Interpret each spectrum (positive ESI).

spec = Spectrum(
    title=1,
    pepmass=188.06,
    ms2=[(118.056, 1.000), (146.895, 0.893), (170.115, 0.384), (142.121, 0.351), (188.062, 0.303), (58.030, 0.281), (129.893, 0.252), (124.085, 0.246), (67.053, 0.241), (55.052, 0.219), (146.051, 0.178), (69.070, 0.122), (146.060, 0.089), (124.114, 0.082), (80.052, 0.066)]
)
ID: Reads as inorganic or metal-containing ion. This scan alone may not settle the call. RT 5.0 min.

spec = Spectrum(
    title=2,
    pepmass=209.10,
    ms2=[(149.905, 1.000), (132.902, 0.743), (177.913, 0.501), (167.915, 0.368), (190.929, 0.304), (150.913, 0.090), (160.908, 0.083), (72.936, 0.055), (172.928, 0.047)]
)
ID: Reads as inorganic or metal-containing ion. RT 5.0 min.

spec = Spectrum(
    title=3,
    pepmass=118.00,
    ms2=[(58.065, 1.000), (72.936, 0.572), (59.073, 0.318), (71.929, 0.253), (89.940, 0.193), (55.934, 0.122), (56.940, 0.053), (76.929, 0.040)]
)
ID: Reads as inorganic or metal-containing ion. RT 5.0 min.

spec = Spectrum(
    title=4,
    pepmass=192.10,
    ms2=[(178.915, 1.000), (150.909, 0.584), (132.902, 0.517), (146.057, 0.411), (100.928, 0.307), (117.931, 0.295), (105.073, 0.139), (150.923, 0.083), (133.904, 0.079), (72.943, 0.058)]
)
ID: Reads as inorganic or metal-containing ion. The spectrum may be mixed. RT 5.0 min.

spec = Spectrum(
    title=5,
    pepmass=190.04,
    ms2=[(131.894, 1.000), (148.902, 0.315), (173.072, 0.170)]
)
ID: Reads as inorganic or metal-containing ion. This scan alone may not settle the call. RT 5.0 min.

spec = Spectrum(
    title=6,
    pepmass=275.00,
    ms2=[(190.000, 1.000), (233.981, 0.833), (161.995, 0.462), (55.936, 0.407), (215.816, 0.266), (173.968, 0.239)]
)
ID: Reads as inorganic or metal-containing ion. This scan alone may not settle the call. RT 5.0 min.

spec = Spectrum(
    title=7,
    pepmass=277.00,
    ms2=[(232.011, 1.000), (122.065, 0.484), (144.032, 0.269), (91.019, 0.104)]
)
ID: Reads as inorganic or metal-containing ion. This scan alone may not settle the call. RT 5.0 min.

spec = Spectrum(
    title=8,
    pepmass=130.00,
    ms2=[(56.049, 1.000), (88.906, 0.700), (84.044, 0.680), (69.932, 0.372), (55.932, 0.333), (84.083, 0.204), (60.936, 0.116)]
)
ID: Reads as inorganic or metal-containing ion. This scan alone may not settle the call. RT 5.0 min.

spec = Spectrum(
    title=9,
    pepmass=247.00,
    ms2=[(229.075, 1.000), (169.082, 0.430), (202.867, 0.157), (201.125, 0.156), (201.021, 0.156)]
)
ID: Reads as inorganic or metal-containing ion. This scan alone may not settle the call. RT 5.0 min.

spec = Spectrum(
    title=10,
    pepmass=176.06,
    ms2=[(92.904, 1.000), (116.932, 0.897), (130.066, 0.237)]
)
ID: Reads as inorganic or metal-containing ion. This scan alone may not settle the call. RT 5.0 min.

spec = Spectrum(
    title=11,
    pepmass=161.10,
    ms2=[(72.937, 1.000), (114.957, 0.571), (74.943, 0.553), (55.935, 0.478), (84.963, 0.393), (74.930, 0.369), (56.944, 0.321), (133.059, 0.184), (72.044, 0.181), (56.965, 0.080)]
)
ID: Reads as inorganic or metal-containing ion. RT 5.0 min.

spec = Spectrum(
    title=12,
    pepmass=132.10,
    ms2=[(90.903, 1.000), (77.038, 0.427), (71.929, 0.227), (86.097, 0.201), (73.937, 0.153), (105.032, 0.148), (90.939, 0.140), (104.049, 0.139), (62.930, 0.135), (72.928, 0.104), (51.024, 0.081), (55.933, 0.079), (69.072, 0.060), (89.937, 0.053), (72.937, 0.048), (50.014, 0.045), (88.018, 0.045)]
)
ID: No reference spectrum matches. No formula scored well. The spectrum may be mixed. RT 5.0 min.

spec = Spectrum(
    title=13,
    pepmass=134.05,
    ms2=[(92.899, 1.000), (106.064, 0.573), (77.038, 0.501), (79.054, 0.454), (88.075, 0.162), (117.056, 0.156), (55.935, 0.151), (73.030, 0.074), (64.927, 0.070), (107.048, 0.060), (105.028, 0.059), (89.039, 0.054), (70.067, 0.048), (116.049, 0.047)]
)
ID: Reads as inorganic or metal-containing ion. This scan alone may not settle the call. RT 5.0 min.

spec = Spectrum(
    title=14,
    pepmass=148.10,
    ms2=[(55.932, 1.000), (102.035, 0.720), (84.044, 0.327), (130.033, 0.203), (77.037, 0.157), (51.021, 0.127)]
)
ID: Reads as inorganic or metal-containing ion. This scan alone may not settle the call. RT 5.0 min.

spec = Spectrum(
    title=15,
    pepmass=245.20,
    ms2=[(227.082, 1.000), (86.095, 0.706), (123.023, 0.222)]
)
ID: Reads as inorganic or metal-containing ion. This scan alone may not settle the call. RT 5.0 min.

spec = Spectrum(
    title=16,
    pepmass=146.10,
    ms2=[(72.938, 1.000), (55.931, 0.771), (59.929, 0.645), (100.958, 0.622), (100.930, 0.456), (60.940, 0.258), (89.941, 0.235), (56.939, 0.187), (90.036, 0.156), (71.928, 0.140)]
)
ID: Reads as inorganic or metal-containing ion. RT 5.0 min.

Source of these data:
Source: Mus musculus
MS platform: ABI Sciex 5600 TripleTOF
Material: serum
Genotype: wild type
Treatment: none (chow diet)
Run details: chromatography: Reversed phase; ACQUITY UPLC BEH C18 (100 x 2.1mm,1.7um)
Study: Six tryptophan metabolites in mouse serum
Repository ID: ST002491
